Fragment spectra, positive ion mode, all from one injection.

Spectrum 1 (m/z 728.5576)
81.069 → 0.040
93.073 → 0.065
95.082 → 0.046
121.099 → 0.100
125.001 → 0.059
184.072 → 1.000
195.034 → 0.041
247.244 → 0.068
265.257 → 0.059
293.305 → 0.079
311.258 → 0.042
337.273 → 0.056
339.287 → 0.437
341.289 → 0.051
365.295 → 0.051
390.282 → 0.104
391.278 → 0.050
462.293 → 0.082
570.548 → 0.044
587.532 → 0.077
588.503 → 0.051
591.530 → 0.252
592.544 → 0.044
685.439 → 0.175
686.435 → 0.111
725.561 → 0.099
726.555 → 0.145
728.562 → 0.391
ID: Best ion formula, uncertain: C41H79NO7P+. Class: Glycerophospholipids. Confidence 0.58. RT = 13.0 min.
Fragment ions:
184.072 C5H15NO4P+
311.258 C19H35O3+
337.273 C21H37O3+
339.287 C21H39O3+
591.530 C38H71O4+
592.544 C34H75NO4P+
728.562 C41H79NO7P+ precursor

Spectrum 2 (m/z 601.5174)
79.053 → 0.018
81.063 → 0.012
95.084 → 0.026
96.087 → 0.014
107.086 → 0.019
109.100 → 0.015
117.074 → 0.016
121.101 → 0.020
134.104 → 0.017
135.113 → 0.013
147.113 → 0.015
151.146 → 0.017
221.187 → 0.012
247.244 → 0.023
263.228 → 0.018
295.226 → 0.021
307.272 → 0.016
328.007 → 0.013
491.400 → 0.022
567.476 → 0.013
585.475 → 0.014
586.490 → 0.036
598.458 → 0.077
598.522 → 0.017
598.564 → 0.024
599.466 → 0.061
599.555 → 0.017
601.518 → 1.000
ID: Best ion formula, uncertain: C39H69O4+. RT = 13.1 min

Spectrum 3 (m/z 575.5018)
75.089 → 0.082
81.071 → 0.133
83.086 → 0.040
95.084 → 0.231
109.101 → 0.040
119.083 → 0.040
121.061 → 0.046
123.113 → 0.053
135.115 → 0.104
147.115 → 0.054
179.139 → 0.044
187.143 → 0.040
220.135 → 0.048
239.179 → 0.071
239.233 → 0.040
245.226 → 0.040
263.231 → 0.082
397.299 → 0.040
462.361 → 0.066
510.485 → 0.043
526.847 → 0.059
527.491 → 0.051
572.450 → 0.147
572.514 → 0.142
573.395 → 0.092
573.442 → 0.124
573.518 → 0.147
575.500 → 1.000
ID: Best ion formula, uncertain: C37H67O4+. RT = 13.0 min

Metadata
Sample origin: Mus musculus
MS platform: maXis
Study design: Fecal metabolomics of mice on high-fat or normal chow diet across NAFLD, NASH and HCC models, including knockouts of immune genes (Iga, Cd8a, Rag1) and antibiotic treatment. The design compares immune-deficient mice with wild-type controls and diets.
Strain: C57Bl/6
Extract: ethanol-water (9:1)
Treatment: high-fat diet
Antibiotics: none
Health: NASH, obesity, HCC
Genotype: wild type
Material: feces
Time: 11 months
Method: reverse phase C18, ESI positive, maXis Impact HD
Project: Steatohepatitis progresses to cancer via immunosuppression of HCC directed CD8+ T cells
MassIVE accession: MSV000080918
